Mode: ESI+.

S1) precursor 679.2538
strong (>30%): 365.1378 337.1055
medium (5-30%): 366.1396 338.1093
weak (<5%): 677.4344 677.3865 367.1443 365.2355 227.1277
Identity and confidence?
Ion C38H40NaO10+, likely [2M+Na]+ of C19H20O5; structure open. This ion alone may not settle the call. Confidence 0.80. Elutes at 374 s.

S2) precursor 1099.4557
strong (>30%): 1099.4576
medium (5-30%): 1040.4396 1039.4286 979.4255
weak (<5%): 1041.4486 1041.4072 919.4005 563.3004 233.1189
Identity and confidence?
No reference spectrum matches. Formula: undetermined. Mass differences fit C2H4O2 to 1039.4286, C6H12O6 to 919.4005. Elutes at 376 s.

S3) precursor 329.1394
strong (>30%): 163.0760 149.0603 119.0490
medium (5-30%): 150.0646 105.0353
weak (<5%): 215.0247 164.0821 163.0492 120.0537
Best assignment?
[M+H]+ of C19H20O5; best candidate, uncertain: 2-(2-benzoyloxyethoxy)ethyl 4-methylbenzoate, Cc1ccc(C(=O)OCCOCCOC(=O)c2ccccc2)cc1. Confidence 0.62. Elutes at 379 s.
Possible structures for C19H20O5 [M+H]+ (probability): 2-(2-benzoyloxyethoxy)ethyl 4-methylbenzoate, Cc1ccc(C(=O)OCCOCCOC(=O)c2ccccc2)cc1 0.62 | not listed 0.38

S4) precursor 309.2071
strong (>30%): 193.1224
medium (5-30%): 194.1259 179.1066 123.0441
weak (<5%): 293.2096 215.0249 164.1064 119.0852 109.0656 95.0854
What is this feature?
Ion C18H29O4+, likely [M+H]+ of C18H28O4; structure open. Confidence 0.82. Elutes at 383 s.

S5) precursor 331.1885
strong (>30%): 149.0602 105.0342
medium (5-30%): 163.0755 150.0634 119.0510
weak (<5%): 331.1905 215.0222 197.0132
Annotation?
[M+Na]+ of C18H28O4; best candidate, uncertain: 2-(2-heptoxyethoxy)ethyl benzoate, CCCCCCCOCCOCCOC(=O)c1ccccc1. Confidence 0.58. Elutes at 384 s.
Possible structures for C18H28O4 [M+Na]+ (probability): 2-(2-heptoxyethoxy)ethyl benzoate, CCCCCCCOCCOCCOC(=O)c1ccccc1 0.58 | not listed 0.42

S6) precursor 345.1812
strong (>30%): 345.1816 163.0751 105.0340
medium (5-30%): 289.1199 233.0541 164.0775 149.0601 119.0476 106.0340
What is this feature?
Ion C15H31NaO5P+, likely [M+Na]+ of C15H31O5P; structure open. Class: Organic phosphonic acids and derivatives. A better scan would help confirm this. Confidence 0.73. Elutes at 387 s.
Possible structures for C15H31O5P [M+Na]+ (probability): butyl 3-dibutoxyphosphorylpropanoate, CCCCOC(=O)CCP(=O)(OCCCC)OCCCC 0.33 | butyl 2-dibutoxyphosphorylpropanoate, CCCCOC(=O)C(C)P(=O)(OCCCC)OCCCC 0.05 | not listed 0.62

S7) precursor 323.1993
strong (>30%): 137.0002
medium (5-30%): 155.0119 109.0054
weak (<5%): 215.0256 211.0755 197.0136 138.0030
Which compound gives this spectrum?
Likely butyl 3-dibutoxyphosphorylpropanoate, CCCCOC(=O)CCP(=O)(OCCCC)OCCCC (C15H31O5P, [M+H]+). Confidence 0.72. Elutes at 387 s.
Possible structures for C15H31O5P [M+H]+ (probability): butyl 3-dibutoxyphosphorylpropanoate, CCCCOC(=O)CCP(=O)(OCCCC)OCCCC 0.72 | not listed 0.28

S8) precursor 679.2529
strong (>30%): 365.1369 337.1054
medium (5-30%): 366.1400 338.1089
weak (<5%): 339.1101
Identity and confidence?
Ion C38H40NaO10+, likely [2M+Na]+ of C19H20O5; structure open. This ion alone may not settle the call. Confidence 0.80. Elutes at 392 s.

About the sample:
Organism or sample type: Homo sapiens
Instrument: maXis
Preparation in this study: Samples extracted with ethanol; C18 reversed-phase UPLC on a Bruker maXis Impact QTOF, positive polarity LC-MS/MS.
Method: C18 RP-UPLC maXis Impact positive mode
Material: skin swab
Clinical group: healthy late preterm infant
